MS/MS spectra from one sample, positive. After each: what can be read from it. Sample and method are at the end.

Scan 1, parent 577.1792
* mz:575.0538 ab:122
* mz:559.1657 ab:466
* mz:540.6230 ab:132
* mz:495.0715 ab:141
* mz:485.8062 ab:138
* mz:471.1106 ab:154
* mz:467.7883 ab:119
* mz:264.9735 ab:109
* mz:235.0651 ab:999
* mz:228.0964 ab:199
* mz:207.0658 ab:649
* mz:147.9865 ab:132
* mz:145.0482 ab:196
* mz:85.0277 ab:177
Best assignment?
Candidate ion formulas, none certain: C28H30N2NaO10+ 0.10. Eluted at 264 s.

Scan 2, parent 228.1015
* mz:228.1029 ab:999 = C14H14NO2+ (precursor)
* mz:204.1244 ab:51
* mz:186.9560 ab:45
* mz:183.1011 ab:42
* mz:183.0752 ab:43
* mz:182.0980 ab:524 = C13H12N+ loss of CH2O2
* mz:181.9300 ab:37
* mz:181.0911 ab:63
* mz:180.0809 ab:118 = C13H10N+ loss of CH4O2
* mz:167.0771 ab:92
* mz:165.0684 ab:62
* mz:155.0836 ab:37
* mz:136.9291 ab:42
* mz:135.1160 ab:35
Best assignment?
Ion formula C14H14NO2+; adduct and structure open. This scan alone may not settle the call. Eluted at 299 s.

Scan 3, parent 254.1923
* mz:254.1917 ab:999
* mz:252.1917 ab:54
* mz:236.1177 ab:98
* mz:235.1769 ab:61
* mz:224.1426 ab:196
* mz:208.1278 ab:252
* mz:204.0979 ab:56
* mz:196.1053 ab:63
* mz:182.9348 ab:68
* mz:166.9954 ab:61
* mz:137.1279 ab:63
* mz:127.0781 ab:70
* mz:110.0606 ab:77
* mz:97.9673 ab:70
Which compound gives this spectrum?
Best ion formula, uncertain: C18H24N+. This scan alone may not settle the call. Eluted at 324 s.

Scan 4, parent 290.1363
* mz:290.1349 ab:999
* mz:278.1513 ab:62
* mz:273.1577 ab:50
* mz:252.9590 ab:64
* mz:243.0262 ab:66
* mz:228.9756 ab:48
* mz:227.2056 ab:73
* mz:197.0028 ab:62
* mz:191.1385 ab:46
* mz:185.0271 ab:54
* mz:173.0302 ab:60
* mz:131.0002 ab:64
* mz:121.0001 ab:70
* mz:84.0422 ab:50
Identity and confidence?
Ion formula C14H21NNaO4+; adduct and structure open. This ion alone may not settle the call. Eluted at 353 s.

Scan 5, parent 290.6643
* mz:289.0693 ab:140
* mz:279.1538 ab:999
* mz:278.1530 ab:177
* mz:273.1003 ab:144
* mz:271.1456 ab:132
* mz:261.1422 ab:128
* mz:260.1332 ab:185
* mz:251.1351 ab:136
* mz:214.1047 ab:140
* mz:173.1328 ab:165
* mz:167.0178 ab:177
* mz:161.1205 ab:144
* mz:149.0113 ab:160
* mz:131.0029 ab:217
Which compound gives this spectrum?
Not annotated. Eluted at 376 s.

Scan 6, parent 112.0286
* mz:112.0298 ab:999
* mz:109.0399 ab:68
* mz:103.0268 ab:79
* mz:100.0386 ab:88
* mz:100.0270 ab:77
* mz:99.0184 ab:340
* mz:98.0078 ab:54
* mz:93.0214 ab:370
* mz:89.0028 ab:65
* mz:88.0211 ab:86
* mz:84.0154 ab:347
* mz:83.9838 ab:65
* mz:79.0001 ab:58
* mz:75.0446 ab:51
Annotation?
No confident match or formula. Eluted at 395 s.

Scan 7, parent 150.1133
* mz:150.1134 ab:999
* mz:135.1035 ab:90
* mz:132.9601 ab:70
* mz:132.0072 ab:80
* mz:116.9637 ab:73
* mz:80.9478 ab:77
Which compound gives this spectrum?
Best ion formula, uncertain: C6H16NO3+. Eluted at 402 s.

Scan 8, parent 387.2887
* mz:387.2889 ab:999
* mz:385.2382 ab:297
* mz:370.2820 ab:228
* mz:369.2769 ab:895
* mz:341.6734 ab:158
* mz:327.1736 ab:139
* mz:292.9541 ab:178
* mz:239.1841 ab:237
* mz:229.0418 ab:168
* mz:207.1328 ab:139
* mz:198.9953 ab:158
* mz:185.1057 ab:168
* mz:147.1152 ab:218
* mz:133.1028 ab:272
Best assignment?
Best ion formula, uncertain: C25H39O3+. Much of the strong signal is not assigned to this ion. Eluted at 451 s.

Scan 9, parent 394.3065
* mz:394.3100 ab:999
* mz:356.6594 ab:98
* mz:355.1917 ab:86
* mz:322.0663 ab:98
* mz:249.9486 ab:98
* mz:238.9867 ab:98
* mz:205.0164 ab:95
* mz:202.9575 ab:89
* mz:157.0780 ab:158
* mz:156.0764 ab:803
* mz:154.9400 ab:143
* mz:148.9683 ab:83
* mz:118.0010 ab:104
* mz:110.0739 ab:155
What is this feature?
Best ion formula, uncertain: C22H40N3O3+. Eluted at 471 s.

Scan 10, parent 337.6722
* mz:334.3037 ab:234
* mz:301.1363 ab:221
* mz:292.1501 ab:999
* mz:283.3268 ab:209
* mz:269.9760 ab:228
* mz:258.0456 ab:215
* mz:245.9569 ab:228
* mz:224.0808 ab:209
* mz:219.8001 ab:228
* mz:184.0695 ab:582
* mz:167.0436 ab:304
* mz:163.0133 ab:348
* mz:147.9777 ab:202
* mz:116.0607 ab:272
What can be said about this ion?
Unassigned. Eluted at 484 s.

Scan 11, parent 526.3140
* mz:526.3090 ab:291 = C24H49NO9P+ (precursor)
* mz:524.3742 ab:973
* mz:524.3086 ab:137
* mz:508.3034 ab:276 = C24H47NO8P+ loss of H2O
* mz:422.2819 ab:73
* mz:421.2718 ab:245 = C21H42O6P+ loss of C3H7NO3
* mz:354.3041 ab:221
* mz:342.2986 ab:146 = C20H40NO3+ loss of C4H9O6P
* mz:341.3047 ab:946 = C21H41O3+ loss of C3H8NO6P
* mz:184.0738 ab:999 = C5H15NO4P+
* mz:106.0474 ab:201
* mz:104.1065 ab:417 = C5H14NO+
* mz:88.0389 ab:262 = C3H6NO2+
* mz:86.0966 ab:88 = C5H12N+
What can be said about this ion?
Likely the lipid LPS 18:0 (C24H48NO9P, [M+H]+). Eluted at 542 s.

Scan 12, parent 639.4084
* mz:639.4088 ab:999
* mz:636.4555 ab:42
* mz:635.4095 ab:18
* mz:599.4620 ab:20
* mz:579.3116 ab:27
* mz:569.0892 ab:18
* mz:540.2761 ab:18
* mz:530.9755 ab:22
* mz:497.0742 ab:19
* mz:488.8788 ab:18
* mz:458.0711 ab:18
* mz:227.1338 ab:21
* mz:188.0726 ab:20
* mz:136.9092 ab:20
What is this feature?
Ion formula C33H60NaO10+; adduct and structure open. This ion alone may not settle the call. Eluted at 542 s.

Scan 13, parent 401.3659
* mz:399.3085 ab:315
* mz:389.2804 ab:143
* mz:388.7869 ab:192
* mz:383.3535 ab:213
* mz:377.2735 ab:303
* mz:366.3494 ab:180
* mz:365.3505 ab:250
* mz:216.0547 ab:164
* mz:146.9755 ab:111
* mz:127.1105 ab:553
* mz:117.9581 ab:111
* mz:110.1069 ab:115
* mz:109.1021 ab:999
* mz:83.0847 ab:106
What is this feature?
Ion formula C24H49O4+; adduct and structure open. This scan alone may not settle the call. Eluted at 661 s.

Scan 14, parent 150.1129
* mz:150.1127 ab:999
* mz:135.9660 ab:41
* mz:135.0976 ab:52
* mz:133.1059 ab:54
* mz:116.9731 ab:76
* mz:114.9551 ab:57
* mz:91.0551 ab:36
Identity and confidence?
Best ion formula, uncertain: C6H16NO3+. Eluted at 700 s.

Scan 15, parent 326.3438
* mz:326.3392 ab:335 = C21H44NO+ (precursor)
* mz:285.2982 ab:151
* mz:284.2955 ab:999 = C18H38NO+ loss of C3H6
* mz:281.8947 ab:40
* mz:266.2867 ab:32
* mz:261.8938 ab:56
* mz:238.8780 ab:42
Best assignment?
Best ion formula, uncertain: C21H44NO+. This scan alone may not settle the call. Eluted at 711 s.

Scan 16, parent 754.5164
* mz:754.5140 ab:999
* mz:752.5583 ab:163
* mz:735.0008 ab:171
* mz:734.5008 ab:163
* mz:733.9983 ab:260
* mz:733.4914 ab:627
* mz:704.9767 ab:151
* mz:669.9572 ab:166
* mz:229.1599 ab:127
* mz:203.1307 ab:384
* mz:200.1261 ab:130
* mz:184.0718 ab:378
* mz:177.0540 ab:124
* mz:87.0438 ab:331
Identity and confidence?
Best ion formula, uncertain: C45H73NO6P+. This ion alone may not settle the call. Eluted at 745 s.

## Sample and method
Source: Mus musculus
Instrument: maXis
Sample: treatment: poly I:C, Streptococcus; material: liver
Study: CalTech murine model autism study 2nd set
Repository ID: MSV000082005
